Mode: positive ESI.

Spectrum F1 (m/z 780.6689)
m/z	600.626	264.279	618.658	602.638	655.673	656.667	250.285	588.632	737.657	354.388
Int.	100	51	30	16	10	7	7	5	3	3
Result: Composition C47H90NO7+; not identified further. A better scan would help confirm this. Observed at 23.9 min.

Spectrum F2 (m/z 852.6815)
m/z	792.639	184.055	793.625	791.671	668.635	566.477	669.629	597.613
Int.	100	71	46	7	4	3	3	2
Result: Best ion formula, uncertain: C50H95NO7P+. A better scan would help confirm this. Observed at 23.9 min.

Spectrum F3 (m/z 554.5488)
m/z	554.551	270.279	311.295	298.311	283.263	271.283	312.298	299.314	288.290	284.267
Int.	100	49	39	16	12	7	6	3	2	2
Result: Best ion formula, uncertain: C35H72NO3+. A better scan would help confirm this. Observed at 23.8 min.
Peaks:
  270.279 C17H36NO+
  283.263 C18H35O2+
  288.290 C17H38NO2+
  298.311 C19H40NO+
  311.295 C20H39O2+
  554.551 C35H72NO3+ (precursor)

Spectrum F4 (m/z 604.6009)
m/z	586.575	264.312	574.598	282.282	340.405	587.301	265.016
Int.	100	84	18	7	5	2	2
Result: Reads as inorganic or metal-containing ion. Observed at 24.3 min.

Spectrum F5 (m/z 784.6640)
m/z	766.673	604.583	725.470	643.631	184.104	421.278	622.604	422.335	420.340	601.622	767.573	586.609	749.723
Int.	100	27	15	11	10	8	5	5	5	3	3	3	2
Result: Best ion formula, uncertain: C46H90NO8+. Much of the strong signal is not assigned to this ion. Observed at 23.4 min.

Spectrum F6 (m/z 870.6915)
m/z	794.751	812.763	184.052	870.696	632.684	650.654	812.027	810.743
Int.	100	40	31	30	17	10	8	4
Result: Best ion formula, uncertain: C50H97NO8P+. A better scan would help confirm this. Much of the strong signal is not assigned to this ion. Observed at 24.2 min.

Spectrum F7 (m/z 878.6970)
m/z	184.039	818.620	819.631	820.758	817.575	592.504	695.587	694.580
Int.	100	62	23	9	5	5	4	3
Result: A weak lead: PC O-44:5, C52H96NO7P, [M+H]+. A better scan would help confirm this. Observed at 23.8 min.
Peaks:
  184.039 C11H6NO2+
  592.504 C33H71NO5P+
  818.620 C49H87O7P+•

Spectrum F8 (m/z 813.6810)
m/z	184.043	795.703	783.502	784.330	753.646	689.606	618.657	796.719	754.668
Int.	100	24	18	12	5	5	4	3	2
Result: Ion C47H94N2O6P+, likely [M+H]+ of C47H93N2O6P; structure open. Likely class: Sphingolipids. Observed at 23.6 min.

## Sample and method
Source: Homo sapiens
Sample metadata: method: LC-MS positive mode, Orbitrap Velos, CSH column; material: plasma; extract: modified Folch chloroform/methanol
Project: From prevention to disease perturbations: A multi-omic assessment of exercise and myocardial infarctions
